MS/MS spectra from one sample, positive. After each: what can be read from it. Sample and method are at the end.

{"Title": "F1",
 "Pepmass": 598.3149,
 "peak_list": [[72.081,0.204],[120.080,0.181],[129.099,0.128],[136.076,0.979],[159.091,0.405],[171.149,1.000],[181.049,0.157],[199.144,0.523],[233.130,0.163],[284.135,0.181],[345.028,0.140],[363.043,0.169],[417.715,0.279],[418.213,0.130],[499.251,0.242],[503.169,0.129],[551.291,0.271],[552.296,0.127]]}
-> Small ions: 171.149 C9H19N2O+, 159.091 C10H11N2+, 136.076 C8H10NO+, 72.081 C4H10N+. Often a marker: 159.091 (tryptophan immonium), 136.076 (tyrosine immonium); isomers are possible. Elutes at 3.8 min.

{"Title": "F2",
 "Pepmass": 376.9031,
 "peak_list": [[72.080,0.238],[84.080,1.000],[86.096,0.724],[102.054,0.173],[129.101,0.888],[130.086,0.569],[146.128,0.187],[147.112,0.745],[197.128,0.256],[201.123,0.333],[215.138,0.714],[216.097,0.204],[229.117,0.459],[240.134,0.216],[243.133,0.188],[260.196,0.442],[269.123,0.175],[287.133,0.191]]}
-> Small ions: 147.112 C6H15N2O2+, 146.128 C6H16N3O+, 130.086 C6H12NO2+, 102.054 C4H8NO2+, 86.096 C5H12N+, 84.080 C5H10N+, 72.080 C4H10N+. Often a marker: 86.096 (leucine or isoleucine immonium), 84.080 (lysine or pipecolate immonium); isomers are possible. Elutes at 3.5 min.

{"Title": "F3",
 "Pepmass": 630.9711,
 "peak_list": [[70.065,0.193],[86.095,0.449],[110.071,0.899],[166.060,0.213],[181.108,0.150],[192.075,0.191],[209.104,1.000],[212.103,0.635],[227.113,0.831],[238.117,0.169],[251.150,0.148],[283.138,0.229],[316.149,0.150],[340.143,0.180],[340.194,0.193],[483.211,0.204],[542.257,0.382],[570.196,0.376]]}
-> Small ions: 110.071 C5H8N3+, 86.095 C5H12N+, 70.065 C4H8N+. Often a marker: 110.071 (histidine immonium), 86.095 (leucine or isoleucine immonium), 70.065 (proline immonium); isomers are possible. Elutes at 4.1 min.

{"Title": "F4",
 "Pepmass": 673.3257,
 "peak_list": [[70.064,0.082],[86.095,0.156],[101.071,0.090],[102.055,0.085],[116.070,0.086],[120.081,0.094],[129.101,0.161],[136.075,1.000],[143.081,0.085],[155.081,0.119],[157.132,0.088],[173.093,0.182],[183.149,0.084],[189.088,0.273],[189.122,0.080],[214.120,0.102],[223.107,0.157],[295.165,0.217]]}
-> Small ions: 155.081 C7H11N2O2+, 143.081 C6H11N2O2+, 136.075 C8H10NO+, 120.081 C8H10N+, 116.070 C5H10NO2+, 102.055 C4H8NO2+, 101.071 C4H9N2O+, 70.064 C4H8N+. Often a marker: 136.075 (tyrosine immonium); isomers are possible. Elutes at 3.2 min.

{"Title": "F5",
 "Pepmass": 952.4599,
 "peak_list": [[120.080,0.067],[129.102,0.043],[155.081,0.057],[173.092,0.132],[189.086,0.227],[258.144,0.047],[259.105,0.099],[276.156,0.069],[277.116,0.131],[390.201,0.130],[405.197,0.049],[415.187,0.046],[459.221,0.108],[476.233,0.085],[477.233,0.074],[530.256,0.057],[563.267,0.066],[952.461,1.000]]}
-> Small ions: 173.092 C7H13N2O3+, 155.081 C7H11N2O2+, 129.102 C6H13N2O+, 120.080 C8H10N+. Often a marker: 120.080 (phenylalanine immonium); isomers are possible. Elutes at 3.5 min.

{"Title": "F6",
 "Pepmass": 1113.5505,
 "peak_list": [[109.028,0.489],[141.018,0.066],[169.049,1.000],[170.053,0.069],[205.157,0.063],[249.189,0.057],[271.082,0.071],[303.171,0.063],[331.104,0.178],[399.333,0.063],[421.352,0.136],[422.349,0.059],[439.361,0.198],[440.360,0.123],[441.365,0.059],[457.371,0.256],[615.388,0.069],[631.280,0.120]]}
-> Small ions: 141.018 C6H5O4+, 109.028 C6H5O2+. Elutes at 5.4 min.

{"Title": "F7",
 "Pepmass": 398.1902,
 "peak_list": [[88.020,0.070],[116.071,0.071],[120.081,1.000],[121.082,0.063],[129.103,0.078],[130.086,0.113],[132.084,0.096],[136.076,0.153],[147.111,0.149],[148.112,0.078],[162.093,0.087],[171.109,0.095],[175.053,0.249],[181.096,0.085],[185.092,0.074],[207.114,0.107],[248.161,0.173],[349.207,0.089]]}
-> Small ions: 148.112 C10H14N+, 136.076 C8H10NO+, 120.081 C8H10N+, 116.071 C5H10NO2+. Often a marker: 136.076 (tyrosine immonium), 120.081 (phenylalanine immonium); isomers are possible. Elutes at 2.9 min.

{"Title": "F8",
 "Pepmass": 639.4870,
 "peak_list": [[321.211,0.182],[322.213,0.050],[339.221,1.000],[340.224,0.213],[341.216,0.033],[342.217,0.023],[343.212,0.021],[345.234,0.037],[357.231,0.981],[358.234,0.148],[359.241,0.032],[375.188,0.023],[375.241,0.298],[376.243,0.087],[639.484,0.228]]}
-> Formula candidates: C34H73O6P2+, score 0.34. Elutes at 7.3 min.

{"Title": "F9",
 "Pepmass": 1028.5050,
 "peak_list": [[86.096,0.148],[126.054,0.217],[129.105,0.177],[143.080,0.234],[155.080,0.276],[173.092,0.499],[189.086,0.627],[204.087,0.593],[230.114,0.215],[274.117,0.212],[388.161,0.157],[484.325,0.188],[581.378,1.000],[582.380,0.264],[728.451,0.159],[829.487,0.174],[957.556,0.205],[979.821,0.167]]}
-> Small ions: 86.096 C5H12N+. Elutes at 3.7 min.

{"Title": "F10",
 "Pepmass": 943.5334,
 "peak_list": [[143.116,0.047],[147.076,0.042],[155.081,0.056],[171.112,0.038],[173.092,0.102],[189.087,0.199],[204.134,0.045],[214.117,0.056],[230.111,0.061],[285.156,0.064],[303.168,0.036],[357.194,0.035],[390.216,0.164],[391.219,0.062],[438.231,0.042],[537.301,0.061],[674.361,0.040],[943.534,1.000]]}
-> Small ions: 173.092 C7H13N2O3+, 155.081 C7H11N2O2+, 147.076 C5H11N2O3+. Elutes at 3.6 min.

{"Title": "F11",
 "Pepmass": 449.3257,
 "peak_list": [[95.085,0.054,"C7H11+"],[159.115,0.082],[171.116,0.072,"C13H15+"],[193.123,0.076],[197.134,0.100],[211.138,0.059],[225.162,0.082],[241.158,0.056,"C17H21O+"],[252.187,0.050],[253.196,0.049],[311.201,0.108],[335.239,0.141],[336.242,0.055],[353.247,1.000,"C24H33O2+ (loss of C3H12O3)"],[354.249,0.325],[355.253,0.053],[371.258,0.626,"C24H35O3+ (loss of C3H10O2)"],[372.261,0.149]]}
-> Likely formula C27H44O5 ([M+H]+, ion C27H45O5+). Likely class: Steroids and steroid derivatives. Elutes at 4.5 min.

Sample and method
Source: Acinonyx jubatus
Mass spectrometer: maXis
Preparation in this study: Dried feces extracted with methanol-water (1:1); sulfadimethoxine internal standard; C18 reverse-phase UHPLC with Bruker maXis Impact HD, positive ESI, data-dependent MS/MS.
Material: feces
Health: healthy
Method: C18 positive ESI maXis
Treatment: diet change to new meat diet
Dataset: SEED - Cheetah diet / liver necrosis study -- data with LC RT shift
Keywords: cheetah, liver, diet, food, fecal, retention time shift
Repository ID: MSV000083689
